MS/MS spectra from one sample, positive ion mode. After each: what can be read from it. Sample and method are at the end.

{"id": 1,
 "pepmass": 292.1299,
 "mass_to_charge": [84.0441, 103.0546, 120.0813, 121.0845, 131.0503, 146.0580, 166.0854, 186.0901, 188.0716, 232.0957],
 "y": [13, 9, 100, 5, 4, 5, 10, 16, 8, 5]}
Low-mass fragments fit 120.0813 C8H10N+, 103.0546 C8H7+, 84.0441 C4H6NO+. Possible markers: 120.0813 (phenylalanine immonium). Ranked ion formulas (unconfirmed): C14H18N3O4+ (62% of fragment height). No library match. Elutes at 2.1 min.

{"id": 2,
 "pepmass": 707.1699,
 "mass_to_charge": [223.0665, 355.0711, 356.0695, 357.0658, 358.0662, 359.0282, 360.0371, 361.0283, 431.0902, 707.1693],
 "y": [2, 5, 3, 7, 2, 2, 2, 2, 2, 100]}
No confident formula. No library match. Elutes at 9.5 min.

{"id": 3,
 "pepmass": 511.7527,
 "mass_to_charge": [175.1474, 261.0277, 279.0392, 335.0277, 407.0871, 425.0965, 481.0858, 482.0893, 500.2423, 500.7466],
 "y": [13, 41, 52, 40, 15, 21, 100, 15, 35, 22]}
No confident formula. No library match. Elutes at 5.4 min.

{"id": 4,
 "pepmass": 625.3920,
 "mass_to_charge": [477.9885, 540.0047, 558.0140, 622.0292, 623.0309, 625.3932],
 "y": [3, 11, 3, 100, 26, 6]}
Best ion formula, uncertain: C34H57O10+. This spectrum alone may not be enough to confirm it. Much of the strong signal is not assigned to this ion. Elutes at 6.8 min.

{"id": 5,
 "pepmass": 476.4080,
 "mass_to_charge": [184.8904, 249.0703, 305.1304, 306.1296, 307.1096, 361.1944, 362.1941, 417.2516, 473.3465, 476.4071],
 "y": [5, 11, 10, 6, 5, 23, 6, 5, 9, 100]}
Composition C28H55NNaO3+; not identified further. This ion alone may not settle the call. Elutes at 9.3 min.

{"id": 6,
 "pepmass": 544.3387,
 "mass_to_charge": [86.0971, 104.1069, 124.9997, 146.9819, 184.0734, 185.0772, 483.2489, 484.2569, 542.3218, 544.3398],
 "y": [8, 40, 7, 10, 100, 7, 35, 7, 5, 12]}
Probably LPC 20:4, C28H50NO7P, as [M+H]+. (p = 0.73). Elutes at 6.4 min.
Fragment ions: m/z 86.0971 C5H12N+ | m/z 104.1069 C5H14NO+ | m/z 124.9997 C2H6O4P+ | m/z 184.0734 C5H15NO4P+ | m/z 544.3398 C28H51NO7P+ (precursor)

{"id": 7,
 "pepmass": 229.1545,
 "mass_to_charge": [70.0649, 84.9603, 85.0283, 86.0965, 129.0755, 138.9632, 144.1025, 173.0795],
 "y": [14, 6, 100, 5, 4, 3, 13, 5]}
Composition C11H21N2O3+; not identified further. A better scan would help confirm this. (p = 0.96). Elutes at 1.0 min.
Fragment ions: m/z 70.0649 C4H8N+ | m/z 85.0283 C4H5O2+ | m/z 86.0965 C5H12N+ | m/z 144.1025 C7H14NO2+

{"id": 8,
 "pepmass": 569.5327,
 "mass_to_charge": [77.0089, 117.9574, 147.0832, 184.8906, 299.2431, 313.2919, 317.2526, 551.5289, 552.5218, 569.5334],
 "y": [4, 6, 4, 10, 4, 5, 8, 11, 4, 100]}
Likely inorganic or metal-containing ion. (p = 0.80). Elutes at 8.5 min.

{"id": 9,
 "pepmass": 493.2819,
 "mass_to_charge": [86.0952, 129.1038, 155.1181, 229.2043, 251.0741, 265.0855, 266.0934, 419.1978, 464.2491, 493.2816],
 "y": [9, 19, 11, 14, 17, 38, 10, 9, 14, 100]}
C28H37N4O4+; most likely C28H36N4O4 as [M+H]+. No structure assigned. A better scan would help confirm this. (p = 0.86). Elutes at 3.1 min.
Fragment ions: m/z 155.1181 C8H15N2O+ | m/z 265.0855 C17H13O3+ | m/z 419.1978 C25H27N2O4+ | m/z 493.2816 C28H37N4O4+ (precursor)
Possible structures for C28H36N4O4 [M+H]+ (probability): O=C1C2c3cc(ccc3OC2c2ccc(O)cc2)C2CC(O)=NCCCN1CCCCNCCCN2 22% | O=C1CC2NCCCNCCCCN(CCCN1)C(=O)C=Cc1ccc(O)c(c1)Oc1ccc2cc1 12% | O=C1CC2NCCCNCCCCN(CCCN1)C(=O)C1c3c(cccc32)OC1c1ccc(O)cc1 12% | something else 54%

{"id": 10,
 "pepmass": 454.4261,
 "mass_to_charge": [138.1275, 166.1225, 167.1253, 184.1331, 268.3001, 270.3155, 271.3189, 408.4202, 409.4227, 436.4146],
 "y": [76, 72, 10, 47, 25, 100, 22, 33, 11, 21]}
[M+H]+ of C28H55NO3; a weak lead is 10-(octadecylamino)-10-oxodecanoic acid, CCCCCCCCCCCCCCCCCCNC(=O)CCCCCCCCC(=O)O or something close to it. Likely class: Fatty Acyls. (p = 0.69). Elutes at 9.2 min.
Fragment ions: m/z 138.1275 C9H16N+ | m/z 166.1225 C10H16NO+ | m/z 184.1331 C10H18NO2+ | m/z 268.3001 C18H38N+ | m/z 270.3155 C18H40N+ | m/z 408.4202 C27H54NO+ | m/z 436.4146 C28H54NO2+
Possible structures for C28H55NO3 [M+H]+ (probability): 10-(octadecylamino)-10-oxodecanoic acid, CCCCCCCCCCCCCCCCCCNC(=O)CCCCCCCCC(=O)O 69% | something else 31%

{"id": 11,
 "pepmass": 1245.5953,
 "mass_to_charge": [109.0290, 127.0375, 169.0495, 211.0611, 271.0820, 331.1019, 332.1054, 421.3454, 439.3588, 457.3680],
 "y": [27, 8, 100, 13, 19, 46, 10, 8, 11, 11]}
[M+H]+ of C60H92O27; a weak lead is Soyasaponin Ah, CC(=O)OCC1OC(OC2C(O)COC(OC3C(O)C(C)(C)CC4C5=CCC6C7(C)CCC(OC8OC(C(=O)O)C(O)C(O)C8OC8OCC(O)C(O)C8O)C(C)(CO)C7CCC6(C)C5(C)CCC43C)C2O)C(OC(C)=O)C(OC(C)=O)C1OC(C)=O or something close to it. Likely class: Prenol lipids. (p = 0.69). Elutes at 5.2 min.
Fragment ions: m/z 109.0290 C6H5O2+ | m/z 169.0495 C8H9O4+ | m/z 271.0820 C12H15O7+ | m/z 331.1019 C14H19O9+ | m/z 421.3454 C30H45O+ | m/z 457.3680 C30H49O3+
Possible structures for C60H92O27 [M+H]+ (probability): Soyasaponin Ah, CC(=O)OCC1OC(OC2C(O)COC(OC3C(O)C(C)(C)CC4C5=CCC6C7(C)CCC(OC8OC(C(=O)O)C(O)C(O)C8OC8OCC(O)C(O)C8O)C(C)(CO)C7CCC6(C)C5(C)CCC43C)C2O)C(OC(C)=O)C(OC(C)=O)C1OC(C)=O 69% | something else 31%

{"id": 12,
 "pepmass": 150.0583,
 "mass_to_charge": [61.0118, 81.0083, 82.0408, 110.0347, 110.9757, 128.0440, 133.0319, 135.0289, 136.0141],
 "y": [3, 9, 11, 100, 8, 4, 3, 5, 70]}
Best ion formula, uncertain: C5H12NO2S+. Much of the strong signal is not assigned to this ion. Elutes at 0.3 min.

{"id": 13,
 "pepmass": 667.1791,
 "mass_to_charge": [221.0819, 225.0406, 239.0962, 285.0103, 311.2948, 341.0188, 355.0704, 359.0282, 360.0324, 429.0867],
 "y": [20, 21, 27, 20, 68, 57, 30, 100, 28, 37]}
Likely siloxane background ion. (p = 0.95). Elutes at 9.5 min.

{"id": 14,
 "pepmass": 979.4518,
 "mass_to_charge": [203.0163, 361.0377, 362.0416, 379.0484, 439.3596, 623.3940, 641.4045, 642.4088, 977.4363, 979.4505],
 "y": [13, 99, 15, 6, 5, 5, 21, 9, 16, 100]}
[M+Na]+ of C47H72O20; probably Betavulgaroside III, CC1(C)CCC2(C(=O)OC3OC(CO)C(O)C(O)C3O)CCC3(C)C(=CCC4C5(C)CCC(OC6OC(C(=O)O)C(O)C(OC(OCC(=O)O)C(O)C(=O)O)C6O)C(C)(C)C5CCC43C)C2C1 or a near isomer. Likely class: Prenol lipids. (p = 0.77). Elutes at 5.1 min.
Fragment ions: m/z 203.0163 C5H8NaO7+ | m/z 361.0377 C11H14NaO12+ | m/z 379.0484 C11H16NaO13+ | m/z 979.4505 C47H72NaO20+ (precursor)
Possible structures for C47H72O20 [M+Na]+ (probability): Betavulgaroside III, CC1(C)CCC2(C(=O)OC3OC(CO)C(O)C(O)C3O)CCC3(C)C(=CCC4C5(C)CCC(OC6OC(C(=O)O)C(O)C(OC(OCC(=O)O)C(O)C(=O)O)C6O)C(C)(C)C5CCC43C)C2C1 77% | something else 23%

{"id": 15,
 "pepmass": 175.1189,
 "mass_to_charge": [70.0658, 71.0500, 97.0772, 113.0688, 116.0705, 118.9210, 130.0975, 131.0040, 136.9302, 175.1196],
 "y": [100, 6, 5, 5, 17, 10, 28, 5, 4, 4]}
Likely Arginine, NC(N)=NCCCC(N)C(=O)O (C6H14N4O2, [M+H]+). Likely class: Carboxylic acids and derivatives. (p = 0.82). Elutes at 0.2 min.
Fragment ions: m/z 70.0658 C4H8N+ | m/z 71.0500 C4H7O+ | m/z 116.0705 C5H10NO2+ (piece *CCCC(N)C(=O)O) | m/z 130.0975 C5H12N3O+ | m/z 175.1196 C6H15N4O2+ (precursor)
Possible structures for C6H14N4O2 [M+H]+ (probability): Arginine, NC(N)=NCCCC(N)C(=O)O 82% | something else 18%

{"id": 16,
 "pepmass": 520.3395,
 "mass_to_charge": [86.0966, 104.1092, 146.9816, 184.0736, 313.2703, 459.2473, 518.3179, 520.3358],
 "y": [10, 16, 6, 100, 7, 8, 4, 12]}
A weak lead: LPC 18:2, C26H50NO7P, [M+H]+. (p = 0.54). Elutes at 6.5 min.
Fragment ions: m/z 86.0966 C5H12N+ | m/z 184.0736 C5H15NO4P+ | m/z 520.3358 C26H51NO7P+ (precursor)

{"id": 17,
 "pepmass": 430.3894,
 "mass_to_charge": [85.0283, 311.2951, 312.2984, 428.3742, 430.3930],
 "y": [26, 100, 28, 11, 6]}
Best ion formula, uncertain: C25H52NO4+. (p = 0.87). Elutes at 7.4 min.
Fragment ions: m/z 85.0283 C4H5O2+ | m/z 311.2951 C20H39O2+ | m/z 430.3930 C25H52NO4+ (precursor)
Possible structures for C25H52NO4 [M]+ (probability): bis(2-hydroxyethyl)-methyl-(2-octadecanoyloxyethyl)azanium, CCCCCCCCCCCCCCCCCC(=O)OCC[N+](C)(CCO)CCO 45% | something else 55%

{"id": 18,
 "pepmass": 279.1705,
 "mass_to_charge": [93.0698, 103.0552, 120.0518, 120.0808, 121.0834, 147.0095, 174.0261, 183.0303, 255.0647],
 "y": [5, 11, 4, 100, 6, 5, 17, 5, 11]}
[M+H]+ of C15H22N2O3; a weak lead is H-Ile-Phe, CCC(C)C(N)C(=O)NC(Cc1ccccc1)C(=O)O or something close to it. Likely class: Carboxylic acids and derivatives. A better scan would help confirm this. (p = 0.69). Elutes at 3.2 min.
Fragment ions: m/z 93.0698 C7H9+ | m/z 120.0808 C8H10N+
Possible structures for C15H22N2O3 [M+H]+ (probability): H-Ile-Phe, CCC(C)C(N)C(=O)NC(Cc1ccccc1)C(=O)O 26% | H-Leu-Phe-OH, CC(C)CC(N)C(=O)NC(Cc1ccccc1)C(=O)O 16% | something else 58%

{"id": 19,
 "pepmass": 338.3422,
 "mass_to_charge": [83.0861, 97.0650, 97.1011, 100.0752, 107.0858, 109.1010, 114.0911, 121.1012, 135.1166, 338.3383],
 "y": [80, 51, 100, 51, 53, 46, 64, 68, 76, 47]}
C22H44NO+; most likely C22H43NO as [M+H]+. No structure assigned. Likely class: Fatty Acyls. (p = 0.96). Elutes at 9.3 min.
Fragment ions: m/z 83.0861 C6H11+ | m/z 97.0650 C6H9O+ | m/z 97.1011 C7H13+ | m/z 100.0752 C5H10NO+ | m/z 107.0858 C8H11+ | m/z 109.1010 C8H13+ | m/z 114.0911 C6H12NO+ | m/z 121.1012 C9H13+ | m/z 135.1166 C10H15+ | m/z 338.3383 C22H44NO+ (precursor)

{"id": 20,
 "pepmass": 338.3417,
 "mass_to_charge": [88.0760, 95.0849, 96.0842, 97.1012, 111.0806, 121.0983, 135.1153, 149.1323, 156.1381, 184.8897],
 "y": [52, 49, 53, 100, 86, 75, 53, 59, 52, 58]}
Probably FA 22:1 amide, C22H43NO, as [M+H]+. (p = 0.73). Elutes at 9.8 min.
Fragment ions: m/z 88.0760 C4H10NO+ | m/z 95.0849 C7H11+ | m/z 97.1012 C7H13+ | m/z 111.0806 C7H11O+ | m/z 149.1323 C11H17+ | m/z 156.1381 C9H18NO+

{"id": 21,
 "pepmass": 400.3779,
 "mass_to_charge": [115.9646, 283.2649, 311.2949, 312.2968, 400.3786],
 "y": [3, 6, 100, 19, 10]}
Best ion formula, uncertain: C24H50NO3+. (p = 0.90). Elutes at 7.6 min.
Fragment ions: m/z 311.2949 C20H39O2+ | m/z 400.3786 C24H50NO3+ (precursor)
Possible structures for C24H50NO3 [M]+ (probability): 2-hydroxyethyl-dimethyl-(2-octadecanoyloxyethyl)azanium, CCCCCCCCCCCCCCCCCC(=O)OCC[N+](C)(C)CCO 42% | something else 58%

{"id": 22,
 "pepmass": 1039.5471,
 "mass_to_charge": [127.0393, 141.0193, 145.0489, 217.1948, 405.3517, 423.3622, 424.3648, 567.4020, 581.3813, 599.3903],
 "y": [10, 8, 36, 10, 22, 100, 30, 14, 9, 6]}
[M+H]+ of C53H82O20; probably 3-Rha(1-2)Ara(1-2)GluA-22-DDMP Soyasaponenol B (NMR), CC1=C(O)C(=O)CC(OC2CC(C)(C)CC3C4=CCC5C6(C)CCC(OC7OC(C(=O)O)C(O)C(O)C7OC7OCC(O)C(O)C7OC7OC(C)C(O)C(O)C7O)C(C)(CO)C6CCC5(C)C4(C)CCC23C)O1 or a near isomer. Likely class: Organooxygen compounds. (p = 0.79). Elutes at 5.8 min.
Fragment ions: m/z 127.0393 C6H7O3+ | m/z 145.0489 C6H9O4+ | m/z 217.1948 C16H25+ | m/z 405.3517 C30H45+ | m/z 423.3622 C30H47O+ | m/z 581.3813 C36H53O6+
Possible structures for C53H82O20 [M+H]+ (probability): 3-Rha(1-2)Ara(1-2)GluA-22-DDMP Soyasaponenol B (NMR), CC1=C(O)C(=O)CC(OC2CC(C)(C)CC3C4=CCC5C6(C)CCC(OC7OC(C(=O)O)C(O)C(O)C7OC7OCC(O)C(O)C7OC7OC(C)C(O)C(O)C7O)C(C)(CO)C6CCC5(C)C4(C)CCC23C)O1 79% | something else 21%

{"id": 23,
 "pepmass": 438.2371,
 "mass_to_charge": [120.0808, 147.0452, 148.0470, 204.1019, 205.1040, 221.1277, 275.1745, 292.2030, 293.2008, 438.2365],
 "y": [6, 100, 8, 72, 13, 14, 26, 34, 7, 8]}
Likely Dicoumaroyl Spermidine, O=C(C=Cc1ccc(O)cc1)NCCCCNCCCNC(=O)C=Cc1ccc(O)cc1 (C25H31N3O4, [M+H]+). (p = 0.78). Elutes at 3.4 min.
Fragment ions: m/z 120.0808 C8H10N+ | m/z 204.1019 C12H14NO2+ (piece *CCCNC(=O)C=Cc1ccc(O)cc1) | m/z 221.1277 C12H17N2O2+ (piece *NCCCNC(=O)C=Cc1ccc(O)cc1) | m/z 275.1745 C16H23N2O2+ | m/z 293.2008 C20H25N2+ | m/z 438.2365 C25H32N3O4+ (precursor)
Possible structures for C25H31N3O4 [M+H]+ (probability): Dicoumaroyl Spermidine, O=C(C=Cc1ccc(O)cc1)NCCCCNCCCNC(=O)C=Cc1ccc(O)cc1 78% | O=C1CC(c2ccc(O)cc2)NCCCN(C(=O)C=Cc2ccc(O)cc2)CCCCN1 7% | something else 15%

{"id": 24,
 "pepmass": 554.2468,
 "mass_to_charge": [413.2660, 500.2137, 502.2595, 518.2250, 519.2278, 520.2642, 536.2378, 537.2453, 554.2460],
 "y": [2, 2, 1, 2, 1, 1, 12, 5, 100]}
Mass differences fit 2 H2O to 518.2250, 3 H2O to 500.2137. No confident formula. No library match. Elutes at 4.6 min.

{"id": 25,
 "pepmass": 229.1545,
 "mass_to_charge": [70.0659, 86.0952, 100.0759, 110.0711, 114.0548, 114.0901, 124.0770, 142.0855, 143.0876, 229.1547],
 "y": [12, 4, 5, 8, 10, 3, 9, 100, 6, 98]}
[M]+ of C11H21N2O3; best candidate, uncertain: Tmap, CC(C(=O)N1CCCC1C(=O)[O-])[N+](C)(C)C. (p = 0.67). Elutes at 0.4 min.
Fragment ions: m/z 70.0659 C4H8N+ | m/z 100.0759 C5H10NO+ | m/z 114.0548 C5H8NO2+ | m/z 142.0855 C7H12NO2+ | m/z 229.1547 C11H21N2O3+ (precursor)
Possible structures (probability): Tmap, CC(C(=O)N1CCCC1C(=O)[O-])[N+](C)(C)C as [M]+ 67% | C[N+](C)(C)CCC(=O)N1CCCC1C(=O)O as [M]+ (in silico) 3% | something else 30%

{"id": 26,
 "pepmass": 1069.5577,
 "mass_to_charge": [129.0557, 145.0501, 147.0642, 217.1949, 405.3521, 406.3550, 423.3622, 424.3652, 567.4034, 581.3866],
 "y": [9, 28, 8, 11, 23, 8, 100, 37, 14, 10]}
[M+H]+ of C54H84O21; probably Soyasaponin bg, CC1=C(O)C(=O)CC(OC2CC(C)(C)CC3C4=CCC5C6(C)CCC(OC7OC(C(=O)O)C(O)C(O)C7OC7OC(CO)C(O)C(O)C7OC7OC(C)C(O)C(O)C7O)C(C)(CO)C6CCC5(C)C4(C)CCC23C)O1 or a near isomer. (p = 0.71). Elutes at 5.7 min.
Fragment ions: m/z 145.0501 C6H9O4+ | m/z 147.0642 C6H11O4+ | m/z 217.1949 C16H25+ | m/z 405.3521 C30H45+ | m/z 423.3622 C30H47O+
Possible structures for C54H84O21 [M+H]+ (probability): Soyasaponin bg, CC1=C(O)C(=O)CC(OC2CC(C)(C)CC3C4=CCC5C6(C)CCC(OC7OC(C(=O)O)C(O)C(O)C7OC7OC(CO)C(O)C(O)C7OC7OC(C)C(O)C(O)C7O)C(C)(CO)C6CCC5(C)C4(C)CCC23C)O1 71% | something else 29%

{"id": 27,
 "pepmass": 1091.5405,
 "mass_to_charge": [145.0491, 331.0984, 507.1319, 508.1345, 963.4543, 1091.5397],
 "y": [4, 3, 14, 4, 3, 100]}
[M+Na]+ of C54H84O21; a weak lead is Soyasaponin bg, CC1=C(O)C(=O)CC(OC2CC(C)(C)CC3C4=CCC5C6(C)CCC(OC7OC(C(=O)O)C(O)C(O)C7OC7OC(CO)C(O)C(O)C7OC7OC(C)C(O)C(O)C7O)C(C)(CO)C6CCC5(C)C4(C)CCC23C)O1 or something close to it. Likely class: Prenol lipids. (p = 0.60). Elutes at 5.7 min.
Fragment ions: m/z 145.0491 C6H9O4+ | m/z 331.0984 C12H20NaO9+ | m/z 507.1319 C18H28NaO15+ | m/z 1091.5397 C54H84NaO21+ (precursor)
Possible structures for C54H84O21 [M+Na]+ (probability): Soyasaponin bg, CC1=C(O)C(=O)CC(OC2CC(C)(C)CC3C4=CCC5C6(C)CCC(OC7OC(C(=O)O)C(O)C(O)C7OC7OC(CO)C(O)C(O)C7OC7OC(C)C(O)C(O)C7O)C(C)(CO)C6CCC5(C)C4(C)CCC23C)O1 60% | something else 40%

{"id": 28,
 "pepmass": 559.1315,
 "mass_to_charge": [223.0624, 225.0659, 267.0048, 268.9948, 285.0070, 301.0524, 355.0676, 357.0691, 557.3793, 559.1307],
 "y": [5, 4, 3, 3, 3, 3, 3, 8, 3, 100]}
Likely siloxane background ion. A better scan would help confirm this. (p = 0.93). Elutes at 8.5 min.

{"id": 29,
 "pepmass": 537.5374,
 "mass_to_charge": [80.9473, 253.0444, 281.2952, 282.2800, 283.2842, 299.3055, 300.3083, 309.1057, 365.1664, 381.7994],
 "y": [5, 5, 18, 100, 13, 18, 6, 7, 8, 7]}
[M+H]+ of C34H68N2O2; a weak lead is N-[2-(hexadecanoylamino)ethyl]hexadecanamide, CCCCCCCCCCCCCCCC(=O)NCCNC(=O)CCCCCCCCCCCCCCC or something close to it. A better scan would help confirm this. (p = 0.56). Elutes at 9.9 min.
Fragment ions: m/z 281.2952 C18H37N2+ | m/z 282.2800 C18H36NO+ | m/z 299.3055 C18H39N2O+
Possible structures for C34H68N2O2 [M+H]+ (probability): N-[2-(hexadecanoylamino)ethyl]hexadecanamide, CCCCCCCCCCCCCCCC(=O)NCCNC(=O)CCCCCCCCCCCCCCC 56% | 2-hexyl-N-[2-(2-hexyldecanoylamino)ethyl]decanamide, CCCCCCCCC(CCCCCC)C(=O)NCCNC(=O)C(CCCCCC)CCCCCCCC 3% | something else 41%

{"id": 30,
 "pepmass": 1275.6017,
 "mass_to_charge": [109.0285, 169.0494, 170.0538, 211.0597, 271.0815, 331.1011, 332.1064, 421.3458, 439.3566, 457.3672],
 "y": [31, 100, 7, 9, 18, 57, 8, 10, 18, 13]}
[M+H]+ of C61H94O28; probably Soyasaponin Af, CC(=O)OCC1OC(OC2C(O)COC(OC3C(O)C(C)(C)CC4C5=CCC6C7(C)CCC(OC8OC(C(=O)O)C(O)C(O)C8OC8OC(CO)C(O)C(O)C8O)C(C)(CO)C7CCC6(C)C5(C)CCC43C)C2O)C(OC(C)=O)C(OC(C)=O)C1OC(C)=O or a near isomer. Likely class: Organooxygen compounds. (p = 0.78). Elutes at 5.1 min.
Fragment ions: m/z 109.0285 C6H5O2+ | m/z 169.0494 C8H9O4+ | m/z 211.0597 C10H11O5+ | m/z 271.0815 C12H15O7+ | m/z 331.1011 C14H19O9+ | m/z 421.3458 C30H45O+ | m/z 439.3566 C30H47O2+ | m/z 457.3672 C30H49O3+
Possible structures for C61H94O28 [M+H]+ (probability): Soyasaponin Af, CC(=O)OCC1OC(OC2C(O)COC(OC3C(O)C(C)(C)CC4C5=CCC6C7(C)CCC(OC8OC(C(=O)O)C(O)C(O)C8OC8OC(CO)C(O)C(O)C8O)C(C)(CO)C7CCC6(C)C5(C)CCC43C)C2O)C(OC(C)=O)C(OC(C)=O)C1OC(C)=O 78% | something else 22%

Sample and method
Species: Acinonyx jubatus
Acquired on: maXis
Sample: material: Nebraska Special Beef meat diet
Title: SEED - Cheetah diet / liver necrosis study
